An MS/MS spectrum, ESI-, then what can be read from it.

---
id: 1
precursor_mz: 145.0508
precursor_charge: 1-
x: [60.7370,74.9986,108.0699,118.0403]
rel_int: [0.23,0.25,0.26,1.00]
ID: Best ion formula, uncertain: C6H9O4-. This scan alone may not settle the call. Much of the strong signal is not assigned to this ion. RT = 0.8 min

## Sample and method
Organism: Mus musculus
Acquired on: Thermo Q Exactive HF hybrid Orbitrap
Study design: Neonatal mice were made hyperglycemic with streptozotocin to model phase I retinopathy of prematurity, and retinas at postnatal day 10 were compared with vehicle-injected controls. The study asks how hyperglycemia changes retinal amino acid and metabolite profiles.
Preparation in this study: Retinas (six pooled per replicate) bead-homogenized, extracted with 80% methanol, dried, reconstituted in water; HILIC (SeQuant ZIC-pHILIC) LC-MS/MS on Q Exactive HF Orbitrap.
Run details: method: HILIC; SeQuant ZIC-pHILIC (150 x 2.1mm, 5um); material: Retina; health: hyperglycemia-associated retinopathy (phase I ROP model); treatment: streptozotocin 50 mg/kg/day i.p. P1-P9; strain: C57BL/6J; time: postnatal day 10; extract: 80% methanol
Study: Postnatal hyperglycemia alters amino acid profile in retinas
